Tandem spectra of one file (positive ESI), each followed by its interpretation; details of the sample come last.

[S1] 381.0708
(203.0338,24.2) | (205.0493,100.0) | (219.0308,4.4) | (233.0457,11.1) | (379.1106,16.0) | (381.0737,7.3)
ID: Likely inorganic or metal-containing ion. A better scan would help confirm this. Confidence 0.78. It comes off at 0.3 min.

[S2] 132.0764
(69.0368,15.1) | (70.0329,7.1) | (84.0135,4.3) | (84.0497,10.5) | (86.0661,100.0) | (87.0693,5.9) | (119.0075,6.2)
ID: Best ion formula, uncertain: C4H10N3O2+. A better scan would help confirm this. Much of the strong signal is not assigned to this ion. It comes off at 0.4 min.

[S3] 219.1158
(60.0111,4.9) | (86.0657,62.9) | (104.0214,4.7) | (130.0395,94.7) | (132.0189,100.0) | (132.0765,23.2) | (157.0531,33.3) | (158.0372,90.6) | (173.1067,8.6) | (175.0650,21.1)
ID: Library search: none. No confident formula. It comes off at 0.6 min.

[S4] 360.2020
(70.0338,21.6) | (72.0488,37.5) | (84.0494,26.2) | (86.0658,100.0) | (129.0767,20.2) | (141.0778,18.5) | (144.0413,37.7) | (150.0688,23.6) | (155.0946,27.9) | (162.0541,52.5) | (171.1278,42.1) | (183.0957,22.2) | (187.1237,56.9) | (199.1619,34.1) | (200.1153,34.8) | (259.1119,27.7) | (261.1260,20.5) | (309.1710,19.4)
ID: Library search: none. No confident formula. It comes off at 1.6 min.

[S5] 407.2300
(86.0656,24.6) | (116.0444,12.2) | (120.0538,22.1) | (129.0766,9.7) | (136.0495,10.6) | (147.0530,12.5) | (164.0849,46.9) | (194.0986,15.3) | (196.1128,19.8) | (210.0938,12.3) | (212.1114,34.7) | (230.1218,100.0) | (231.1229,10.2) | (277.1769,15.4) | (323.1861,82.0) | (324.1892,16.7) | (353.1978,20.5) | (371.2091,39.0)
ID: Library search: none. No confident formula. Mass differences fit 2 H2O to 371.2091, 3 H2O to 353.1978. It comes off at 2.1 min.

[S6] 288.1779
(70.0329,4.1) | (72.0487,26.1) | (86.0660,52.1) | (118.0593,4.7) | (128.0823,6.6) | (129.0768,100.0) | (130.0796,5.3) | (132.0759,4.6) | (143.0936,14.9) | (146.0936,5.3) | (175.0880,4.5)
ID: Probably not a sample metabolite as such: magnesium adduct ion, MgC13H28O5+. Confidence 0.64. It comes off at 2.4 min.

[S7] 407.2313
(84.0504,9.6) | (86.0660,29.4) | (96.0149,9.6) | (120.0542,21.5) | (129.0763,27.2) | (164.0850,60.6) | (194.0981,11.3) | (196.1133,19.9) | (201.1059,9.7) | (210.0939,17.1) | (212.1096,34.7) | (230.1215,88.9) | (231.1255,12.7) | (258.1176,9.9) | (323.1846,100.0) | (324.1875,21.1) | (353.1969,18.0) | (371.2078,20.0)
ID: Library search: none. No confident formula. Mass differences fit 2 H2O to 371.2078. It comes off at 2.5 min.

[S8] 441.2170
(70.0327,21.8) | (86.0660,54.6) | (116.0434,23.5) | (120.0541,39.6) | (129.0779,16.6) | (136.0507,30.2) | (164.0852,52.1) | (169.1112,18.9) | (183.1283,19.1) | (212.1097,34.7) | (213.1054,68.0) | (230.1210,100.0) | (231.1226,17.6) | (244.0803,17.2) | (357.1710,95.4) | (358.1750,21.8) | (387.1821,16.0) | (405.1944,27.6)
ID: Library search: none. No confident formula. Mass differences fit 2 H2O to 405.1944. It comes off at 2.6 min.

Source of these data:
Organism listed for the study: Several mushrooms species
MS platform: impact HD
Material: mushroom fruiting body tissue
Extract: methanol
Setting: wild collected, mushroom festival, rural
Title: Mount Pisgah Mushrooms 2019 Samples
